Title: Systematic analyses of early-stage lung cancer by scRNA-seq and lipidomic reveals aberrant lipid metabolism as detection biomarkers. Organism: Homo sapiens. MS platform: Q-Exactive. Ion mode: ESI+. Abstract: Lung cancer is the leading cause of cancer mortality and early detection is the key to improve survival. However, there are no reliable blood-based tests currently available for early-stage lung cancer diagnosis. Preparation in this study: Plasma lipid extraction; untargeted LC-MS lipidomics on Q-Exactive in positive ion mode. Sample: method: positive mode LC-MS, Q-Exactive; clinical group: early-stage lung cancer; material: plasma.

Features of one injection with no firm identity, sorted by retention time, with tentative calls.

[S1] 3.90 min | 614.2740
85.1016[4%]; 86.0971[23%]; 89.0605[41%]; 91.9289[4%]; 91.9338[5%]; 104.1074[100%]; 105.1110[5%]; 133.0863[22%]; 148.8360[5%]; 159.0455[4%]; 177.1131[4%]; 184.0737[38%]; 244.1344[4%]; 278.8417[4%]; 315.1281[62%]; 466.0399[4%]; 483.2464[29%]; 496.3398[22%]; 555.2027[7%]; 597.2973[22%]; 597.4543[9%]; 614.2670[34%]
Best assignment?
Low-mass fragments fit 104.1074 C5H14NO+, 89.0605 C4H9O2+, 86.0971 C5H12N+. Commonly read as 104.1074 (choline), 89.0605 (polyethylene glycol unit), though other structures fit. Candidate ion formulas, none certain: C29H45NO11P+ (68% of fragment height); C36H40NO8+ (68% of fragment height).

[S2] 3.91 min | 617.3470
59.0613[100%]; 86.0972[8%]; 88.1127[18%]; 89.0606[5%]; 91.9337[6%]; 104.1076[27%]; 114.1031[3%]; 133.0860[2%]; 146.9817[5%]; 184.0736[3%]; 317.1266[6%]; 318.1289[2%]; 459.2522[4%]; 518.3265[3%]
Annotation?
Low-mass fragments fit 104.1076 C5H14NO+, 89.0606 C4H9O2+, 88.1127 C5H14N+, 86.0972 C5H12N+, 59.0613 C2H7N2+. Commonly read as 104.1076 (choline), though other structures fit.

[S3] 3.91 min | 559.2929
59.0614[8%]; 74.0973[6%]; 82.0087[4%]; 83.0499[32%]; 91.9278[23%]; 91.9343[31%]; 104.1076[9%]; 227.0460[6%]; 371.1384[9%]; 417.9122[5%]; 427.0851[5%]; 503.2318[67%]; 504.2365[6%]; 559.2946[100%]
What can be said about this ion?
Mass differences fit C4H8 to 503.2318. Low-mass fragments fit 104.1076 C5H14NO+, 74.0973 C4H12N+, 59.0614 C2H7N2+.

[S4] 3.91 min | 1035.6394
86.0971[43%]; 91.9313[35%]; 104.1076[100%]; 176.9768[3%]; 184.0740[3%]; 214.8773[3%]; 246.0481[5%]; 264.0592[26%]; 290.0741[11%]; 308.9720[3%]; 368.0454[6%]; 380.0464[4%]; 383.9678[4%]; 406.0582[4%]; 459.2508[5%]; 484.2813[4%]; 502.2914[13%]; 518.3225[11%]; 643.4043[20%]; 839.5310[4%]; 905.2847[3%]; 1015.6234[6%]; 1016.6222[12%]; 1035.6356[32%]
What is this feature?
Low-mass fragments fit 104.1076 C5H14NO+, 86.0971 C5H12N+. Commonly read as 104.1076 (choline), though other structures fit.

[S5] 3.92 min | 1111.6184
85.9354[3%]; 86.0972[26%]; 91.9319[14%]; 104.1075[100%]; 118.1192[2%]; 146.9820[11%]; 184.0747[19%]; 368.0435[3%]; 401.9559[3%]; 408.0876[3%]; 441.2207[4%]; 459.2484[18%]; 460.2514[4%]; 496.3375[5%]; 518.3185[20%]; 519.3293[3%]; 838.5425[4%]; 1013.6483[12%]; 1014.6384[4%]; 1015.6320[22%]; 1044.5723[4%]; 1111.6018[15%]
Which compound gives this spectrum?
Mass differences fit H3PO4 to 1013.6483. Low-mass fragments fit 104.1075 C5H14NO+, 86.0972 C5H12N+. Commonly read as 104.1075 (choline), though other structures fit.

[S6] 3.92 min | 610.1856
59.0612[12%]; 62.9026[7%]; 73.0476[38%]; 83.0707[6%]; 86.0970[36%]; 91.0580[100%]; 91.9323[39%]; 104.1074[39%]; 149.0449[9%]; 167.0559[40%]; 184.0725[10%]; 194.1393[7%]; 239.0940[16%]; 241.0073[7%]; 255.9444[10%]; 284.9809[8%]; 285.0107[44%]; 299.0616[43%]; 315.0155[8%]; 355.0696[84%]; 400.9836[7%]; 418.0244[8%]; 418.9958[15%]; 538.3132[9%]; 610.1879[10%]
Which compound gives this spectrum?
Likely siloxane background ion.

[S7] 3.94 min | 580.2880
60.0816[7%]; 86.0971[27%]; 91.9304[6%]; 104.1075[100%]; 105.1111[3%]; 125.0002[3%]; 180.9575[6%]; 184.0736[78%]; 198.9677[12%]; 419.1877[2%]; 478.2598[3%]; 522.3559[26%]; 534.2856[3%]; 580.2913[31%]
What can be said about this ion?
Low-mass fragments fit 104.1075 C5H14NO+, 86.0971 C5H12N+, 60.0816 C3H10N+. Commonly read as 104.1075 (choline), though other structures fit.

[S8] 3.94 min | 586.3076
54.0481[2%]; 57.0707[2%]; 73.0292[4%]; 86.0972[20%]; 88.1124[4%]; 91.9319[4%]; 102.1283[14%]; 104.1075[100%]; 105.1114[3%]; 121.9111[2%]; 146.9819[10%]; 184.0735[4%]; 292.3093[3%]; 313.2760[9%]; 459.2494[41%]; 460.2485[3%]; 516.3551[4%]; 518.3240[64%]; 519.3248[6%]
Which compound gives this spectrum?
Low-mass fragments fit 104.1075 C5H14NO+, 102.1283 C6H16N+, 86.0972 C5H12N+. Commonly read as 104.1075 (choline), though other structures fit.
